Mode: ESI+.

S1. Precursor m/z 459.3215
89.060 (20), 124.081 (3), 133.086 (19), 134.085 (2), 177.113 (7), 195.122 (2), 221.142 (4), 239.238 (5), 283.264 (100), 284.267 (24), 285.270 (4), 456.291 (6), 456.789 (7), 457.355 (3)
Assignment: Ion formula probably C27H43N2O4+. A better scan would help confirm this. Estimated probability 0.71. RT = 447 s.
Annotated peaks: 283.264 C18H35O2+

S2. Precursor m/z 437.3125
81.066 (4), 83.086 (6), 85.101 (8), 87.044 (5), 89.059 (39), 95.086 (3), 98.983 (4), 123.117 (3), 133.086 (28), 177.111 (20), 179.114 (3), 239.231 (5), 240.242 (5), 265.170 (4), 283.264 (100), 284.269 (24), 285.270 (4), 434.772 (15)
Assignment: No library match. Formula: undetermined. Low-mass fragments fit 89.059 C4H9O2+, 87.044 C4H7O2+, 85.101 C6H13+, 83.086 C6H11+. Possible markers: 89.059 (polyethylene glycol unit). RT = 447 s

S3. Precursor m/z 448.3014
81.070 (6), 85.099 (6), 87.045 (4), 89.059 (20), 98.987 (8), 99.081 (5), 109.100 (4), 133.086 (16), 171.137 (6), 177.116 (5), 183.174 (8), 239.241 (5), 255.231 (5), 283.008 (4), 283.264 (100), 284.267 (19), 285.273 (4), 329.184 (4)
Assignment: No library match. Formula: undetermined. Low-mass fragments fit 89.059 C4H9O2+, 81.070 C6H9+. Possible markers: 89.059 (polyethylene glycol unit). RT = 448 s

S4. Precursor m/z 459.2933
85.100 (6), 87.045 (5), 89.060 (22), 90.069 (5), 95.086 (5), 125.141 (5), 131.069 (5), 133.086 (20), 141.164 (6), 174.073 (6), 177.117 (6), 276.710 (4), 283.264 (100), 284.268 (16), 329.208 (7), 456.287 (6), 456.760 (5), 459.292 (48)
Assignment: Ion formula probably C24H43O8+. A better scan would help confirm this. Estimated probability 0.63. RT = 448 s.
Annotated peaks: 459.292 C24H43O8+ precursor | 329.208 C21H29O3+ | 283.264 C18H35O2+ | 141.164 C10H21+ | 131.069 C6H11O3+ | 95.086 C7H11+ | 89.060 C4H9O2+ | 87.045 C4H7O2+

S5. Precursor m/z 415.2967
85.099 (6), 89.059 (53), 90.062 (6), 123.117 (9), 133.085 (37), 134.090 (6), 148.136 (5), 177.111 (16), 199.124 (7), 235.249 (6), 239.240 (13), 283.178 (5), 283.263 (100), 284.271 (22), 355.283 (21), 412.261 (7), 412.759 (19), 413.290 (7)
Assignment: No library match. Formula: undetermined. Low-mass fragments fit 123.117 C9H15+, 89.059 C4H9O2+. Possible markers: 89.059 (polyethylene glycol unit). RT = 448 s

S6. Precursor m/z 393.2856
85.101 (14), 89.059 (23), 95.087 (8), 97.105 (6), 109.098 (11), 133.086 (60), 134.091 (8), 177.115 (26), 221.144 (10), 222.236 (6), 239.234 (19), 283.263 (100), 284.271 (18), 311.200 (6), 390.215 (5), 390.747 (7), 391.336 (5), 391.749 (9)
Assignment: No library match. Tentative formulas, best first: C20H41O7+ 0.39. Low-mass fragments fit 89.059 C4H9O2+, 85.101 C6H13+. Possible markers: 89.059 (polyethylene glycol unit). RT = 449 s

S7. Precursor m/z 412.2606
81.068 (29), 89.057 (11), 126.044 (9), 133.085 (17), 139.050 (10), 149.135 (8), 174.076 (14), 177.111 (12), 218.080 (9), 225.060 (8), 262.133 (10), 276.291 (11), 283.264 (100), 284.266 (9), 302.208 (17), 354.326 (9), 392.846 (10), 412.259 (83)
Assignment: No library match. Formula: undetermined. Low-mass fragments fit 139.050 C6H7N2O2+. RT = 449 s

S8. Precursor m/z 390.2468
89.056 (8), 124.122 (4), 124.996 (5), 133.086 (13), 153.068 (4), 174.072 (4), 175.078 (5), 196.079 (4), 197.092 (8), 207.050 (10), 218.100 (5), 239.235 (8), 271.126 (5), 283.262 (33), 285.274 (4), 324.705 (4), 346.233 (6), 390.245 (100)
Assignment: Ion formula probably C23H36NO2S+. A better scan would help confirm this. RT = 450 s

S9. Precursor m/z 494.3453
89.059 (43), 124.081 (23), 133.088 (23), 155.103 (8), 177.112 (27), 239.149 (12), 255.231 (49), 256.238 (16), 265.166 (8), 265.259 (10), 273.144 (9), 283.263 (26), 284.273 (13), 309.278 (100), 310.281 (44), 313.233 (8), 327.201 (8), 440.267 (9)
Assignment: Ion formula probably C28H48NO6+. A better scan would help confirm this. Estimated probability 0.76. RT = 450 s.
Annotated peaks: 309.278 C20H37O2+ | 283.263 C18H35O2+ | 255.231 C16H31O2+ | 239.149 C10H23O6+

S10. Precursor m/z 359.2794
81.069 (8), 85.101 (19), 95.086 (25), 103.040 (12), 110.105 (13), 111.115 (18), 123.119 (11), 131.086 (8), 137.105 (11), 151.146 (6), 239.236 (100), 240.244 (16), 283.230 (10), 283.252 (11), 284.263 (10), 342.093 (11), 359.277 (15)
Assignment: Ion formula probably C20H39O5+. Estimated probability 0.81. RT = 452 s.
Annotated peaks: 359.277 C20H39O5+ precursor | 239.236 C16H31O+ | 131.086 C10H11+ | 85.101 C6H13+ | 81.069 C6H9+
Candidates for C20H38O5 [M+H]+, with the chance of each: 3,4-dihydroxybutanoyl hexadecanoate, CCCCCCCCCCCCCCCC(=O)OC(=O)CC(O)CO (0.05) | (2-formyloxy-3-hydroxypropyl) hexadecanoate, CCCCCCCCCCCCCCCC(=O)OCC(CO)OC=O (0.05) | none of these (0.90)

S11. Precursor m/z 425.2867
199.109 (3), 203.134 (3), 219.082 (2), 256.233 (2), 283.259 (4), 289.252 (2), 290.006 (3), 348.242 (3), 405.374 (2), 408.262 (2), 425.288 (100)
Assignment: Ion formula probably C22H42NaO6+. A better scan would help confirm this. RT = 454 s

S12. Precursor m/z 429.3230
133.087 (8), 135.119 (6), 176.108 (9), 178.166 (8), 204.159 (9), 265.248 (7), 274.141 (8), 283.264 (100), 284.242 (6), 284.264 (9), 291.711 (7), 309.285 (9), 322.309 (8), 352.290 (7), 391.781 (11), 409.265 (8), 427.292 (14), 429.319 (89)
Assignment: Ion formula probably C24H45O6+. A better scan would help confirm this. Estimated probability 0.77. RT = 455 s.
Annotated peaks: 429.319 C24H45O6+ precursor | 283.264 C18H35O2+

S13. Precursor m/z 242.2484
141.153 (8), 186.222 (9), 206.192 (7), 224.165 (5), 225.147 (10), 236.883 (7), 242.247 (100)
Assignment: Ion formula probably C15H32NO+. A better scan would help confirm this. RT = 455 s

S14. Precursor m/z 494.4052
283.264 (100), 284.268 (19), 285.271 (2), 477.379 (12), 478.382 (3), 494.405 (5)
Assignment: Ion formula C26H56NO7+; adduct and structure open. Much of the strong signal is not assigned to this ion. RT = 459 s

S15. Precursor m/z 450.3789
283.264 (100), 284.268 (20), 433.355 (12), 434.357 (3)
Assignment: Ion formula C24H52NO6+; adduct and structure open. Much of the strong signal is not assigned to this ion. RT = 460 s

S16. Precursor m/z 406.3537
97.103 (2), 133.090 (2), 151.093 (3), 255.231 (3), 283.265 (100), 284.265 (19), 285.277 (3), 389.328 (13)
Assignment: Ion formula C22H48NO5+; adduct and structure open. Much of the strong signal is not assigned to this ion. RT = 462 s

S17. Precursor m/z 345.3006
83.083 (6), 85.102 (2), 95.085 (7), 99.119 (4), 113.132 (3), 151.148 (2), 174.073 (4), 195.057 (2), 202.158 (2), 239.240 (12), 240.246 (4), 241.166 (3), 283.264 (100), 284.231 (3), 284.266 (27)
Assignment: Ion formula probably C20H41O4+. A better scan would help confirm this. Estimated probability 0.89. RT = 463 s.
Annotated peaks: 283.264 C18H35O2+ | 95.085 C7H11+
Candidates for C20H40O4 [M+H]+, with the chance of each: 2-(2-hydroxyethoxy)ethyl hexadecanoate, CCCCCCCCCCCCCCCC(=O)OCCOCCO (0.37) | 14-(1-hydroxyethoxy)-3,3,14-trimethylpentadecanoic acid, CC(O)OC(C)(C)CCCCCCCCCCC(C)(C)CC(=O)O (0.14) | none of these (0.49)

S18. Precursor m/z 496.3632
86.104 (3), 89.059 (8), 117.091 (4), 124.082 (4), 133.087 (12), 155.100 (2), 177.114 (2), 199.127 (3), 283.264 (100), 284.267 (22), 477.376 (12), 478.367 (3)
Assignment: Ion formula probably C28H50NO6+. A better scan would help confirm this. Estimated probability 0.77. RT = 463 s.
Annotated peaks: 283.264 C18H35O2+ | 117.091 C6H13O2+

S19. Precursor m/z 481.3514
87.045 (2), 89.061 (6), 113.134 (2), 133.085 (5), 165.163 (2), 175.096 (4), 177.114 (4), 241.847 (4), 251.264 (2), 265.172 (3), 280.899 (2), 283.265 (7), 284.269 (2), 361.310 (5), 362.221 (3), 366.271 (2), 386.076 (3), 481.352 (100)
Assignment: Ion formula probably C26H50NaO6+. This ion alone may not settle the call. RT = 464 s

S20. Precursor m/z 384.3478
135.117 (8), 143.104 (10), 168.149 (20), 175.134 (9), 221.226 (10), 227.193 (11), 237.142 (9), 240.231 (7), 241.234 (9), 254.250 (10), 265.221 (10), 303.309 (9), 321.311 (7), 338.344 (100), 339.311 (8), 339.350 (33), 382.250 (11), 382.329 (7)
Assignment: Ion formula C23H46NO3+; adduct and structure open. A better scan would help confirm this. RT = 464 s

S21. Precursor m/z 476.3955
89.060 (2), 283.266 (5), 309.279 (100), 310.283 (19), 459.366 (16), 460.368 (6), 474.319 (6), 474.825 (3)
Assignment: Ion formula C26H54NO6+; adduct and structure open. Much of the strong signal is not assigned to this ion. RT = 466 s

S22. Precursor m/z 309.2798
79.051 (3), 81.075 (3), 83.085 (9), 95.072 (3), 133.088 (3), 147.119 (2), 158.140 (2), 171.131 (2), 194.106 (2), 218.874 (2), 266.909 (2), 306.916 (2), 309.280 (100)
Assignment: Ion formula C20H37O2+; adduct and structure open. A better scan would help confirm this. RT = 466 s

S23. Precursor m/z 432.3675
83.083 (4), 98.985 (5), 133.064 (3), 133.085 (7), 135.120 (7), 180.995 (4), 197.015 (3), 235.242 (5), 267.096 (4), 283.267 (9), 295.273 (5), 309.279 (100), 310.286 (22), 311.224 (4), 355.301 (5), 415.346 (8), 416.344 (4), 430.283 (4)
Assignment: Ion formula probably C24H50NO5+. This ion alone may not settle the call. Much of the strong signal is not assigned to this ion. RT = 468 s

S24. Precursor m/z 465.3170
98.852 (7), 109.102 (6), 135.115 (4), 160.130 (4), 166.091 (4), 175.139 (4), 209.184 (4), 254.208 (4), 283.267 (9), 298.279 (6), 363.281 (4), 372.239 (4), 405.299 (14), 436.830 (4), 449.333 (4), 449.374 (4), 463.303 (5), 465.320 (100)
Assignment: Ion formula probably C25H46NaO6+. A better scan would help confirm this. RT = 469 s

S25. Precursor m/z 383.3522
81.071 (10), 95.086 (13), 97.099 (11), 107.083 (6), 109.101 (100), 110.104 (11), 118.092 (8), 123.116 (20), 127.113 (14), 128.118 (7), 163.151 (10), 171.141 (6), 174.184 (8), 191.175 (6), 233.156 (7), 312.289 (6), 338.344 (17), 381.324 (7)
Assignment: C24H47O3+; most likely C24H46O3 as [M+H]+. No structure assigned. Estimated probability 0.80. RT = 471 s.
Annotated peaks: 123.116 C9H15+ | 109.101 C8H13+ | 95.086 C7H11+

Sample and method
Source: Homo sapiens
MS platform: maXis
Study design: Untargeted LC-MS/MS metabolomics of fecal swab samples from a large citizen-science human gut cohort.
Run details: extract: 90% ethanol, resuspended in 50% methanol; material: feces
Data set: AmericanGut3K dataset
